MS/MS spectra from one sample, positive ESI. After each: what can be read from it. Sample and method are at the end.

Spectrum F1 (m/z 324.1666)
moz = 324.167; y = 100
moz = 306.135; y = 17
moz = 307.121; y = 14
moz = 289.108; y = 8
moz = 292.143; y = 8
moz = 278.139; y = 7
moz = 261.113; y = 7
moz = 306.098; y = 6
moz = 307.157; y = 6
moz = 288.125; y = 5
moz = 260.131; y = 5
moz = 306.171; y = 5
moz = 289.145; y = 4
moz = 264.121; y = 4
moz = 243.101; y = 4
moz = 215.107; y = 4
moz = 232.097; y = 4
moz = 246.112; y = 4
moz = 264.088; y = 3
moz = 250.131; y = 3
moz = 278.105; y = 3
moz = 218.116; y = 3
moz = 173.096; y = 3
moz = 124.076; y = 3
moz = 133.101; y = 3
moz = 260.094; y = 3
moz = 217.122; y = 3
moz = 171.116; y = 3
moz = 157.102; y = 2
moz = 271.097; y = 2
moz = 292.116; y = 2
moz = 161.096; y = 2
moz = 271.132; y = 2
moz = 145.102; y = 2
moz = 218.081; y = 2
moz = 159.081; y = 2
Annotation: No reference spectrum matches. No formula scored well. Low-mass fragments fit 124.076 C7H10NO+. Observed at 268 s.

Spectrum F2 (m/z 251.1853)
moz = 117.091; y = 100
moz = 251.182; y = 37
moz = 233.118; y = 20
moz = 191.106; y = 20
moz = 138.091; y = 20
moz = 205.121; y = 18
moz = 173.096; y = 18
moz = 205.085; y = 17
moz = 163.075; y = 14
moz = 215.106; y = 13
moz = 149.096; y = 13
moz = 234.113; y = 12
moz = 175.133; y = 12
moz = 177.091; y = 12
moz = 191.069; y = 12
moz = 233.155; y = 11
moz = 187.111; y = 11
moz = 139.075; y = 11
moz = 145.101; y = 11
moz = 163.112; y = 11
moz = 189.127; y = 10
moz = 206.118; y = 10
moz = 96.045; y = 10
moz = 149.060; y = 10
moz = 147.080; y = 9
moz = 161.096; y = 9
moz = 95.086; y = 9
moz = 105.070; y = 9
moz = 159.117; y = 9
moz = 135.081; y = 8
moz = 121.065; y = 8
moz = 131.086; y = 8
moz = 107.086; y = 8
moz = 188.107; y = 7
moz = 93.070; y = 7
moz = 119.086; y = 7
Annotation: Ion formula C12H27O5+; adduct and structure open. A better scan would help confirm this. Some main peaks are unassigned, so the spectrum may be mixed. Observed at 274 s.

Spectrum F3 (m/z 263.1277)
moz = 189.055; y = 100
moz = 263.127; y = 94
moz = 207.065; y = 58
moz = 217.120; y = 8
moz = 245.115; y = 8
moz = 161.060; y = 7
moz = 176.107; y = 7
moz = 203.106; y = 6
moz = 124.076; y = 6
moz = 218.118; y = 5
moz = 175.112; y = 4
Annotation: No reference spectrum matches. Tentative formulas, best first: C15H19O4+ 0.94. Under C15H19O4+: main product ions: 207.065 C11H11O4+, 203.106 C13H15O2+, 189.055 C11H9O3+, 175.112 C12H15O+, 161.060 C10H9O2+. Precursor loses C4H8 to 207.065. Observed at 313 s.

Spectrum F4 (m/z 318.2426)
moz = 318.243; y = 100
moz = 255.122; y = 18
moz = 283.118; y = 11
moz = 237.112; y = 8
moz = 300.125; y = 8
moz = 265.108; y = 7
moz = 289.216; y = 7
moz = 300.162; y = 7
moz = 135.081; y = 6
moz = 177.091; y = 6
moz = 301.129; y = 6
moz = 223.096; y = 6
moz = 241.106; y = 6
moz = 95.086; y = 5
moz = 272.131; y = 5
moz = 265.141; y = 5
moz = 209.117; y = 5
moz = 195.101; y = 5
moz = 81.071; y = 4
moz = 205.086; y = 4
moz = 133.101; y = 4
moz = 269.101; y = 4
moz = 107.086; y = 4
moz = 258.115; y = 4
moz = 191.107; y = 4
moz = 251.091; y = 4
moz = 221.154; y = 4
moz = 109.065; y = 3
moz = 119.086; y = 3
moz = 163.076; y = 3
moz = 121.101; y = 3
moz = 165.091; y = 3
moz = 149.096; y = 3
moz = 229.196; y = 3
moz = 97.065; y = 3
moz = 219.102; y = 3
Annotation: Tentative composition C20H32NO2+. Observed at 324 s.

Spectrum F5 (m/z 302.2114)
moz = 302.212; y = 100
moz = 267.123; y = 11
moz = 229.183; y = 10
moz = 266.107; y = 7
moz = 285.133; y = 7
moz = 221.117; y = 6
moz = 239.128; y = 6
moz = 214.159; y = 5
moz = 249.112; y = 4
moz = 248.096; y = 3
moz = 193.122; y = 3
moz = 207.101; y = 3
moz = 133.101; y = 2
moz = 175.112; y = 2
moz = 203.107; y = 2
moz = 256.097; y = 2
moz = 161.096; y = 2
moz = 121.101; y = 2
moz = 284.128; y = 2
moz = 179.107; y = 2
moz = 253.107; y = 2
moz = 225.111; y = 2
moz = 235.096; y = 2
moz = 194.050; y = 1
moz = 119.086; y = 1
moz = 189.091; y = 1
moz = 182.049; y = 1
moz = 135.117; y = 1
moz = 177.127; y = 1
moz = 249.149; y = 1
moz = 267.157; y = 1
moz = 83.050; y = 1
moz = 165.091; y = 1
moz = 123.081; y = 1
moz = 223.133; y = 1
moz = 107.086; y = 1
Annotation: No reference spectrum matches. No formula scored well. Low-mass fragments fit 135.117 C10H15+, 123.081 C8H11O+, 121.101 C9H13+, 119.086 C9H11+, 107.086 C8H11+, 83.050 C5H7O+. Observed at 326 s.

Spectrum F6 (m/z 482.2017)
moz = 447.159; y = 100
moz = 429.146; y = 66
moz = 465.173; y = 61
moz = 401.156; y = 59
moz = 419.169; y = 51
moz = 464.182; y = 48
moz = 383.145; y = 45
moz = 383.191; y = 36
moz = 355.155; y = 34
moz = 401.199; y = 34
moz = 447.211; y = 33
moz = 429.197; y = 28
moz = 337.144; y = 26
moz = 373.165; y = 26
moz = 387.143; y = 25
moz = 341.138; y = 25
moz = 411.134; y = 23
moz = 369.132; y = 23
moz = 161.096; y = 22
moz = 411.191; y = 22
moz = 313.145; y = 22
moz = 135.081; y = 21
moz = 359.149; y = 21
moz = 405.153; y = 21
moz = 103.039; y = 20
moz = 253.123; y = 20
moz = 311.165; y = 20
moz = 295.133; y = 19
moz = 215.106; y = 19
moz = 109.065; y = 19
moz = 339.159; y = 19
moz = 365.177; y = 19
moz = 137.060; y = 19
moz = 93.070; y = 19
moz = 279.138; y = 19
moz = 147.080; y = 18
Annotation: Ion formula C23H32NO10+; adduct and structure open. Observed at 335 s.

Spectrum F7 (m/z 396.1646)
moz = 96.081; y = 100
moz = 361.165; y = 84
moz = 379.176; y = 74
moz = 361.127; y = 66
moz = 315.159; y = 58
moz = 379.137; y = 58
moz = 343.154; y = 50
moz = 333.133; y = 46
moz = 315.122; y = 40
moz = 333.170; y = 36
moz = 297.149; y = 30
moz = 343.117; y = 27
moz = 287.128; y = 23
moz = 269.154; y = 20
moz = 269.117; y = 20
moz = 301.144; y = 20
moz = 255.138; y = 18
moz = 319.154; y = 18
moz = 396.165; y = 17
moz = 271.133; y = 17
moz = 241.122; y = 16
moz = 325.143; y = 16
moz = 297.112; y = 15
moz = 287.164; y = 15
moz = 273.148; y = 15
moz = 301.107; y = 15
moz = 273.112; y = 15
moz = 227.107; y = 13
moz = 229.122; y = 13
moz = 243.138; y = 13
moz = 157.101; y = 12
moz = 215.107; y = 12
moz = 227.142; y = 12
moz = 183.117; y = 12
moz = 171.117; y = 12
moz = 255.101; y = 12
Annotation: Ion formula C19H26NO8+; adduct and structure open. Observed at 338 s.

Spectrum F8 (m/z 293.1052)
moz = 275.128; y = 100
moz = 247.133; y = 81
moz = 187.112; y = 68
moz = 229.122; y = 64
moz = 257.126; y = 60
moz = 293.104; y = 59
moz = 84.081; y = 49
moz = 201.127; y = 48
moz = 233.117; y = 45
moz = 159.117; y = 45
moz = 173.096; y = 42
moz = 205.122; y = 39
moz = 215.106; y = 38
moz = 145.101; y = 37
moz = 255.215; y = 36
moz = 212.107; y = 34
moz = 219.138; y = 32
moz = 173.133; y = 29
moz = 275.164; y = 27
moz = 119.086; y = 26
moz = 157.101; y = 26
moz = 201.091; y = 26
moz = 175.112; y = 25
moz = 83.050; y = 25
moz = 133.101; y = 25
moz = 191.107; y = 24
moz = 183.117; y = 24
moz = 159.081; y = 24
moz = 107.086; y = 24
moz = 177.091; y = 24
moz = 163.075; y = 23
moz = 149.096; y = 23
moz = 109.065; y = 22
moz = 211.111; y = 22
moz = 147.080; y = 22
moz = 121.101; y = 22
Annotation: Probably not a sample metabolite as such: calcium adduct ion, CaC12H19N3O3+. Confidence 0.51. Observed at 360 s.

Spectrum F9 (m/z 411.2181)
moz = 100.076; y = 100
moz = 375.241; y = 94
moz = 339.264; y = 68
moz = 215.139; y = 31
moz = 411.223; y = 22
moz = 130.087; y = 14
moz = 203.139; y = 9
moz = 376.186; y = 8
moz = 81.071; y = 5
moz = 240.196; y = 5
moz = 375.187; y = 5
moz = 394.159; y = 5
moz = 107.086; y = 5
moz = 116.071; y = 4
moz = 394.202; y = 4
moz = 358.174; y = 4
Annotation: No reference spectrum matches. No formula scored well. Low-mass fragments fit 130.087 C6H12NO2+, 100.076 C5H10NO+, 81.071 C6H9+. Observed at 407 s.

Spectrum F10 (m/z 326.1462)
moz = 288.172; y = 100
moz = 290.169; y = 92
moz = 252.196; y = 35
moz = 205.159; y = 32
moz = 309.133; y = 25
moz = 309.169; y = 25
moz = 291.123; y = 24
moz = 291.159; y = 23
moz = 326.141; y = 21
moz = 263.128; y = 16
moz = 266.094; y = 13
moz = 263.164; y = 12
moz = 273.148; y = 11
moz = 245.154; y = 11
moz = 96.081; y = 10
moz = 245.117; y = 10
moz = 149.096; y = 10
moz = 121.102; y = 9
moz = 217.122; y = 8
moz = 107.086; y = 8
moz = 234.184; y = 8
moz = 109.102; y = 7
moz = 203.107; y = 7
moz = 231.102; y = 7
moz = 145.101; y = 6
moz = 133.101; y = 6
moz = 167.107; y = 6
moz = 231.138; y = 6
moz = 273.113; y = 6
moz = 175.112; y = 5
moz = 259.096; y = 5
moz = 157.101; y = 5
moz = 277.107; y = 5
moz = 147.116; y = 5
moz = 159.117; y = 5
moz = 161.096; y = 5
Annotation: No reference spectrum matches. No formula scored well. Low-mass fragments fit 159.117 C12H15+, 149.096 C10H13O+, 121.102 C9H13+, 109.102 C8H13+, 107.086 C8H11+, 96.081 C6H10N+. Observed at 411 s.

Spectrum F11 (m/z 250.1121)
moz = 194.050; y = 100; id = C7H8N5S+ loss of C4H8
moz = 250.112; y = 65; id = precursor
moz = 182.050; y = 21; id = C6H8N5S+ loss of C5H8
moz = 232.138; y = 8
moz = 165.023; y = 6; id = C6H5N4S+ loss of C5H11N
moz = 173.096; y = 6
moz = 204.148; y = 6
moz = 233.118; y = 5
Annotation: Tentative composition C11H16N5S+. Confidence 0.58. Observed at 459 s.
Structure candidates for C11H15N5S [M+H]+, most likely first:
N-(3-methylbut-2-enyl)-2-methylsulfanyl-7H-purin-6-amine, CSc1nc(NCC=C(C)C)c2[nH]cnc2n1: 0.31
not listed: 0.69

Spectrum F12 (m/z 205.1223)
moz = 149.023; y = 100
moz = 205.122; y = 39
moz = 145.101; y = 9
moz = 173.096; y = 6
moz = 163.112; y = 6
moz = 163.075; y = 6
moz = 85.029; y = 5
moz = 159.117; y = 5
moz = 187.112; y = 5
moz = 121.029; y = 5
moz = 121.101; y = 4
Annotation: Ion formula C13H17O2+; adduct and structure open. Some main peaks are unassigned, so the spectrum may be mixed. Observed at 475 s.

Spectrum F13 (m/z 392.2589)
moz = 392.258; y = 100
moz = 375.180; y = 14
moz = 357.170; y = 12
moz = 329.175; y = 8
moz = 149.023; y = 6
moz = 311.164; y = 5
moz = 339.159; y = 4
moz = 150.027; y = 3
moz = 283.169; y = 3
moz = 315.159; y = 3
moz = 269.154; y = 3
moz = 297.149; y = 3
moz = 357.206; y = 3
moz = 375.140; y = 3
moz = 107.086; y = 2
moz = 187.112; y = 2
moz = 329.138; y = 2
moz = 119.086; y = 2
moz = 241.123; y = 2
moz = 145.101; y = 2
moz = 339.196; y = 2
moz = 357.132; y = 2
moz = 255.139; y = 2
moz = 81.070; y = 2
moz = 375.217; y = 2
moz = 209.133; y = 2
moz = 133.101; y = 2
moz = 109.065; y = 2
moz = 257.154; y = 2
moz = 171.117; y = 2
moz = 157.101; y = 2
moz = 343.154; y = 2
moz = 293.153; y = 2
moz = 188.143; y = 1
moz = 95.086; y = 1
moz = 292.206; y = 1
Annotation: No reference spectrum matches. No formula scored well. Low-mass fragments fit 171.117 C13H15+, 157.101 C12H13+, 119.086 C9H11+, 109.065 C7H9O+, 107.086 C8H11+, 95.086 C7H11+, 81.070 C6H9+. Observed at 478 s.

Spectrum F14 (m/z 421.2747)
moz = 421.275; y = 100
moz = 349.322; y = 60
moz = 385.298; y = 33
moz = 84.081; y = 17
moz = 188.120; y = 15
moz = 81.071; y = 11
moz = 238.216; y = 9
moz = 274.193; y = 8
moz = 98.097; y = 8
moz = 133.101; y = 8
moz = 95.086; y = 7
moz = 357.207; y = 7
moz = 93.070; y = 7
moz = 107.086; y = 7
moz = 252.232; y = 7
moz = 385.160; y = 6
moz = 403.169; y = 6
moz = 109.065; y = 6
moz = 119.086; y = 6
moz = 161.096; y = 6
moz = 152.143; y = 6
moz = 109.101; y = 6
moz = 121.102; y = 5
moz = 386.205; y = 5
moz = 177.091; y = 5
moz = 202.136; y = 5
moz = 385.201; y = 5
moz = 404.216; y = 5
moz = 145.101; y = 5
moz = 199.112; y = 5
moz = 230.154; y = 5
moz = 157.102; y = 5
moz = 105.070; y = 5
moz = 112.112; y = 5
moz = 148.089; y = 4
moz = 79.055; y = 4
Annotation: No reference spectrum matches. No formula scored well. Low-mass fragments fit 157.102 C12H13+, 152.143 C10H18N+, 121.102 C9H13+, 119.086 C9H11+, 112.112 C7H14N+, 109.101 C8H13+, 109.065 C7H9O+, 107.086 C8H11+, 105.070 C8H9+, 98.097 C6H12N+, 95.086 C7H11+, 93.070 C7H9+, 84.081 C5H10N+, 81.071 C6H9+, 79.055 C6H7+. Observed at 488 s.

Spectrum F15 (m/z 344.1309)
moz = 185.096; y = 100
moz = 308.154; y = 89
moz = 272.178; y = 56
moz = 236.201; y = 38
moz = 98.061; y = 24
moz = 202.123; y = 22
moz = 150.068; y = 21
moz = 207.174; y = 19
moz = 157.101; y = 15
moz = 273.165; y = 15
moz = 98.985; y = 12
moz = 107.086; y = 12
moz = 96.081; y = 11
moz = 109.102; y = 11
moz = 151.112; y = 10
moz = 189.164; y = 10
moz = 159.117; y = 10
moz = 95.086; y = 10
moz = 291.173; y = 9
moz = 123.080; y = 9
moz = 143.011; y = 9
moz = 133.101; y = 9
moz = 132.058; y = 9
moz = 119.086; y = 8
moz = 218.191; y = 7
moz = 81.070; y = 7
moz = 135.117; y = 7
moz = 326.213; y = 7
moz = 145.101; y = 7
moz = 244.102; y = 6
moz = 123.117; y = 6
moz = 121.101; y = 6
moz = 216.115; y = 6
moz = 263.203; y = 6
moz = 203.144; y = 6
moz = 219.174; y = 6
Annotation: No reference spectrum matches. No formula scored well. Precursor loses HCl to 308.154. Low-mass fragments fit 157.101 C12H13+, 151.112 C10H15O+, 135.117 C10H15+, 123.117 C9H15+, 123.080 C8H11O+, 121.101 C9H13+, 119.086 C9H11+, 109.102 C8H13+, 107.086 C8H11+, 98.061 C5H8NO+, 96.081 C6H10N+, 95.086 C7H11+, 81.070 C6H9+. Observed at 490 s.

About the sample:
Source given for the study: environmental samples
Mass spectrometer: Q Exactive
Preparation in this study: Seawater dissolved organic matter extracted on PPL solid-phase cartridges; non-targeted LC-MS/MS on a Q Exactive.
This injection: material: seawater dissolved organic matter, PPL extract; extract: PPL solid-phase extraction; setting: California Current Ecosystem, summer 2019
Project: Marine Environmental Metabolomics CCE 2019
